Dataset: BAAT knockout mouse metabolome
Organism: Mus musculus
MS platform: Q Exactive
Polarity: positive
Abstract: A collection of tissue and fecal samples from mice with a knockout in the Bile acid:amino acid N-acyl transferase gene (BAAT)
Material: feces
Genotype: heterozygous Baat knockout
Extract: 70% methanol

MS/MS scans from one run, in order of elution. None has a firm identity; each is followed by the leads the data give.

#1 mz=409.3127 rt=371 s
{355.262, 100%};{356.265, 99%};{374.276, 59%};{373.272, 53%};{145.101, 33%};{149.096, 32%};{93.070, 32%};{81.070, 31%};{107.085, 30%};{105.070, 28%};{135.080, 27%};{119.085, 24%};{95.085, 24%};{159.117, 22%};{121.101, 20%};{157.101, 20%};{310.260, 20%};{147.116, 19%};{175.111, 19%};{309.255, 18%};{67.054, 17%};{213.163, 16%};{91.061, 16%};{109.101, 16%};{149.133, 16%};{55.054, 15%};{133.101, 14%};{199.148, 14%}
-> [M+NH4]+ of C24H38O4; best candidate, uncertain: 12-Ketolithocholic acid, CC(CCC(=O)O)C1CCC2C3CCC4CC(O)CCC4(C)C3CC(=O)C12C. The selected precursor is its M+1 isotope peak. Estimated probability 0.61.

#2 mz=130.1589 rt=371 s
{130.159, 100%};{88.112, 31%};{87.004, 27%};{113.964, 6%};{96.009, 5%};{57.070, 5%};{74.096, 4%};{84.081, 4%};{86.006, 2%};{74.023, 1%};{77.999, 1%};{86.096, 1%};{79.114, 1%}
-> The ion is C8H20N+.

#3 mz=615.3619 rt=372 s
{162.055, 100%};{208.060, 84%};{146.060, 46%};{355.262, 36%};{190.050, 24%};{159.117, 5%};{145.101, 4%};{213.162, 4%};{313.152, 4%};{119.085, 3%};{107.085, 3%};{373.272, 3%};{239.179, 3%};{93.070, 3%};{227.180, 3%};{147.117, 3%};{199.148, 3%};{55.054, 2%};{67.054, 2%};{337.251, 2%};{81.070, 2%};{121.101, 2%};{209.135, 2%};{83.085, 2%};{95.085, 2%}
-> Tentative composition C34H51N2O8+. Estimated probability 0.65.
Fragment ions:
145.101: C11H13+
146.060: C9H8NO+
159.117: C12H15+
162.055: C9H8NO2+
190.050: C10H8NO3+
208.060: C10H10NO4+
355.262: C24H35O2+

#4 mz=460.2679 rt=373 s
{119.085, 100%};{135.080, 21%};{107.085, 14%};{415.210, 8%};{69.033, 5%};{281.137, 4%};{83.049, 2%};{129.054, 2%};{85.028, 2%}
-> Tentative formulas, best first: C26H38NO6+, score 0.84. Under C26H38NO6+: fragments: 415.210 C24H31O6+, 135.080 C9H11O+, 119.085 C9H11+, 107.085 C8H11+, 69.033 C4H5O+. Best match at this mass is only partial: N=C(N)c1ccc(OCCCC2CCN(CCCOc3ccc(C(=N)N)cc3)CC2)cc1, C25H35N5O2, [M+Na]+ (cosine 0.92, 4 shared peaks).

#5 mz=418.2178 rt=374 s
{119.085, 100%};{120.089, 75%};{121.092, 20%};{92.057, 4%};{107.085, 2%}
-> By mass alone: 119.085 C9H11+. Tentative formulas, best first: C18H32N3O8+, score 0.34. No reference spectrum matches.

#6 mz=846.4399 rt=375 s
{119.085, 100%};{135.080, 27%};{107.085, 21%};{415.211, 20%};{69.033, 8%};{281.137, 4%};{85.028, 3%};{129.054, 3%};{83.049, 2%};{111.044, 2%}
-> Tentative composition C48H64NO12+. Another ion of the same compound would help confirm this. Estimated probability 0.67.
Fragment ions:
69.033: C4H5O+
107.085: C8H11+
119.085: C9H11+
135.080: C9H11O+
415.211: C24H31O6+

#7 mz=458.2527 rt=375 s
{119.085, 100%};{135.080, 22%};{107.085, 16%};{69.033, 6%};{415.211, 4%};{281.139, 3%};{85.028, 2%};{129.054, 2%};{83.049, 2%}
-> Tentative formulas, best first: C26H36NO6+, score 0.89. Under C26H36NO6+: assigned ions: 135.080 C9H11O+, 119.085 C9H11+, 107.085 C8H11+, 69.033 C4H5O+. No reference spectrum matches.

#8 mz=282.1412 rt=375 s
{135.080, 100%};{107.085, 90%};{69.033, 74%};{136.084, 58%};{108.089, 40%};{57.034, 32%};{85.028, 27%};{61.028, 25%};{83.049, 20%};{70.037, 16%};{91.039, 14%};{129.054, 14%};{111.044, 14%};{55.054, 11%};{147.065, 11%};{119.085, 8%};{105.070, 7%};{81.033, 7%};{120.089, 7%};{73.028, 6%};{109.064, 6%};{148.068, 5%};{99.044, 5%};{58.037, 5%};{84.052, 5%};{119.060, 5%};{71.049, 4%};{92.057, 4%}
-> The ion is C15H21O5+. The selected precursor is its M+1 isotope peak. Estimated probability 0.97.

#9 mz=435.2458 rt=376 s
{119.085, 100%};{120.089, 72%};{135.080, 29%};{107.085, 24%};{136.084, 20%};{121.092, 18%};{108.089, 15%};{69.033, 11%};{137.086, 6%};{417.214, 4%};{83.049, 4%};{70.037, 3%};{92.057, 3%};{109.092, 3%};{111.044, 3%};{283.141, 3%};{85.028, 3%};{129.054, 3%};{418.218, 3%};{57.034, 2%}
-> By mass alone: 135.080 C9H11O+, 119.085 C9H11+, 107.085 C8H11+, 69.033 C4H5O+. Tentative formulas, best first: C21H36N2NaO6+, score 0.13. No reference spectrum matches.

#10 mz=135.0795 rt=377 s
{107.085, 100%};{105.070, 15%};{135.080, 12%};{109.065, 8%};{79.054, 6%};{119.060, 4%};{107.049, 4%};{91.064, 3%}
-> Ion C9H11O+, likely [M+H]+ of C9H10O; structure open. Class: Benzene and substituted derivatives. Estimated probability 0.87.
Ranked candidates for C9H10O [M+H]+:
3,4-Dimethylbenzaldehyde, Cc1ccc(C=O)cc1C (0.15)
2,4-Dimethylbenzaldehyde, Cc1ccc(C=O)c(C)c1 (0.07)
3,5-Dimethylbenzaldehyde, Cc1cc(C)cc(C=O)c1 (0.04)
other (0.74)
Fragment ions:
79.054: C6H7+ loss of C3H4O
105.070: C8H9+ loss of CH2O
107.049: C7H7O+ loss of C2H4
107.085: C8H11+ loss of CO
109.065: C7H9O+ loss of C2H2
135.080: C9H11O+ (precursor)

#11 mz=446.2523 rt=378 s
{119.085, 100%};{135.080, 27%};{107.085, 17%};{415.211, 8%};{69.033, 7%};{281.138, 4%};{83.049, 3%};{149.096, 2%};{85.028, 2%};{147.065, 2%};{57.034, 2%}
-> Ion C25H36NO6+, likely [M+NH4]+ of C25H32O6; structure open. Estimated probability 0.90.
Ranked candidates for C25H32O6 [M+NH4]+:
Cc1ccc(C2OC(C(O)CO)C3OC(c4ccc(C)c(C)c4)OC(C)C3O2)cc1C (0.13)
Cc1ccc(C2OC3COC(c4ccc(C(C)C)cc4)OC3C(C(O)CO)O2)cc1C (0.09)
Cc1ccc(C2OCC3OC(c4ccc(C(C)C)cc4)OC(C(O)CO)C3O2)cc1C (0.05)
other (0.73)
Fragment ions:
69.033: C4H5O+
107.085: C8H11+
119.085: C9H11+
135.080: C9H11O+
281.138: C15H21O5+ loss of C10H15NO
415.211: C24H31O6+ loss of CH5N

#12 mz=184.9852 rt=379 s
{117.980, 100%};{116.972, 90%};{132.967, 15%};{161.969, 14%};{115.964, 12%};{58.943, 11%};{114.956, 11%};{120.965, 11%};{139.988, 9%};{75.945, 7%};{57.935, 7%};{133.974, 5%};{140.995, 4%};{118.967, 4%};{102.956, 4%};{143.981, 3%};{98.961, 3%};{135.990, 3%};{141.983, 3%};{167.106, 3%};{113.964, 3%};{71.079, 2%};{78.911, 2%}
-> Reads as inorganic or metal-containing ion. Estimated probability 0.80.

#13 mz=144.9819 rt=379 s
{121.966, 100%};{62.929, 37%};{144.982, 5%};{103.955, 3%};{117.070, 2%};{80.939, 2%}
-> Reads as inorganic or metal-containing ion. Estimated probability 0.80.

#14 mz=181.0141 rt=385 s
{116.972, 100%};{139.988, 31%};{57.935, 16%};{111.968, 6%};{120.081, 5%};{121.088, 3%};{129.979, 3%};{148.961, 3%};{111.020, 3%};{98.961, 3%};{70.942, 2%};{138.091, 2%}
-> Reads as inorganic or metal-containing ion. Estimated probability 0.80.

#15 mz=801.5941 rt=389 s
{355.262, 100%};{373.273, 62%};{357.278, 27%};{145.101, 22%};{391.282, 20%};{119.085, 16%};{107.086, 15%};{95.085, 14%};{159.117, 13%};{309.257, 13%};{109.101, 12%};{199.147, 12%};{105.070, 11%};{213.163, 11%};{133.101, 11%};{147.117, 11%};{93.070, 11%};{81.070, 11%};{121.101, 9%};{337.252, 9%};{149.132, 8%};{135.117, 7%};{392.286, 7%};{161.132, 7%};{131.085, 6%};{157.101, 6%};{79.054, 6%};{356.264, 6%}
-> By mass alone: 161.132 C12H17+, 159.117 C12H15+, 157.101 C12H13+, 149.132 C11H17+, 147.117 C11H15+, 145.101 C11H13+, 135.117 C10H15+, 133.101 C10H13+, 131.085 C10H11+, 121.101 C9H13+, 119.085 C9H11+, 109.101 C8H13+, 107.086 C8H11+, 105.070 C8H9+, 95.085 C7H11+, 93.070 C7H9+, 81.070 C6H9+, 79.054 C6H7+. No confident formula. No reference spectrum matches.

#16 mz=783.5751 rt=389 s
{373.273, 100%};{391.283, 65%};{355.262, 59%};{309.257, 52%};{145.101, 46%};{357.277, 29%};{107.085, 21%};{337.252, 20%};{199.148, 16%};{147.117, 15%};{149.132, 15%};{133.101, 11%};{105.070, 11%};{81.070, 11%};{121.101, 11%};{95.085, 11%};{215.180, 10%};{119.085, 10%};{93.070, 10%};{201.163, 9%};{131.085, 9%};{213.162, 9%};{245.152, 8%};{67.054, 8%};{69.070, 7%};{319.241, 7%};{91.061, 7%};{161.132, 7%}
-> Tentative composition C48H79O8+. This spectrum alone may not be enough to confirm it. Estimated probability 0.64.
Ranked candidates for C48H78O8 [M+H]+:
CC(CCC(=O)O)C1CCC2C3C(O)CC4CC(OC(=O)CCC(C)C5CCC6C7C(O)CC8CC(O)CCC8(C)C7CC(O)C56C)CCC4(C)C3CCC12C (0.20)
CC(CCC(=O)OC1CCC2(C)C(C1)CC(O)C1C2CC(O)C2(C)C(C(C)CCC(=O)O)CCC12)C1CCC2C3CCC4CC(O)CCC4(C)C3CC(O)C12C (0.05)
CC(CCC(=O)OC1CCC2(C)C(C1)CC(O)C1C2CC(O)C2(C)C(C(C)CCC(=O)O)CCC12)C1CCC2C3C(O)CC4CC(O)CCC4(C)C3CCC12C (0.04)
other (0.71)
Fragment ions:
67.054: C5H7+
69.070: C5H9+
81.070: C6H9+
93.070: C7H9+
95.085: C7H11+
105.070: C8H9+
107.085: C8H11+
119.085: C9H11+
121.101: C9H13+
131.085: C10H11+
133.101: C10H13+
145.101: C11H13+
147.117: C11H15+
149.132: C11H17+
161.132: C12H17+
199.148: C15H19+
201.163: C15H21+
215.180: C16H23+
245.152: C16H21O2+
309.257: C23H33+
319.241: C24H31+
337.252: C24H33O+
355.262: C24H35O2+
357.277: C24H37O2+
373.273: C24H37O3+
391.283: C24H39O4+

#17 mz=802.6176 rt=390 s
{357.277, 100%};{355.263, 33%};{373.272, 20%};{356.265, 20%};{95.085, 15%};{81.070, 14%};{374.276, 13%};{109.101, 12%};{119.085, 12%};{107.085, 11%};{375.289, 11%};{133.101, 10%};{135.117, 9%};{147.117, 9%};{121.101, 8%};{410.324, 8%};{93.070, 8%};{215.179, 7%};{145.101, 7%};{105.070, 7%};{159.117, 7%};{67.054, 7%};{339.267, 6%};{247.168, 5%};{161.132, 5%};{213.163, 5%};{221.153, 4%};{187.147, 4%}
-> Tentatively Deoxycholic acid, CC(CCC(=O)O)C1CCC2C3CCC4CC(O)CCC4(C)C3CC(O)C12C or a related isomer (C24H40O4, [2M+NH4]+). Another ion of the same compound would help confirm this. Estimated probability 0.59.
Fragment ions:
67.054: C5H7+
81.070: C6H9+
93.070: C7H9+
95.085: C7H11+
105.070: C8H9+
107.085: C8H11+
109.101: C8H13+
119.085: C9H11+
121.101: C9H13+
133.101: C10H13+
135.117: C10H15+
145.101: C11H13+
147.117: C11H15+
159.117: C12H15+
161.132: C12H17+
187.147: C14H19+
213.163: C16H21+
215.179: C16H23+
221.153: C14H21O2+
247.168: C16H23O2+
339.267: C24H35O+
355.263: C24H35O2+
357.277: C24H37O2+
373.272: C24H37O3+
375.289: C24H39O3+

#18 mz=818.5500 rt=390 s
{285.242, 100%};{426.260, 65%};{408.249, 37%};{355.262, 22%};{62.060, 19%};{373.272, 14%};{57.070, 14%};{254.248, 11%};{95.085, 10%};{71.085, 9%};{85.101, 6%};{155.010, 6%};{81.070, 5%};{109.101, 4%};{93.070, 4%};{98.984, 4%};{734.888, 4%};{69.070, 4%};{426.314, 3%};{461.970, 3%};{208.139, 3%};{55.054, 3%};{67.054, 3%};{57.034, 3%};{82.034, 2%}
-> Tentative composition C48H77NNaO8+. Another ion of the same compound would help confirm this. Estimated probability 0.59.
Fragment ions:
57.070: C4H9+
62.060: C2H8NO+
71.085: C5H11+
81.070: C6H9+
85.101: C6H13+
95.085: C7H11+
109.101: C8H13+
254.248: C16H32NO+
285.242: C17H33O3+
355.262: C24H35O2+
408.249: C24H35NNaO3+
426.260: C24H37NNaO4+

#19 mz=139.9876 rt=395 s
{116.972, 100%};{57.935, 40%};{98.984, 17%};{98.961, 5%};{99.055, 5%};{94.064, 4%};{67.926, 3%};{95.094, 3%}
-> Reads as inorganic or metal-containing ion. Estimated probability 0.80.
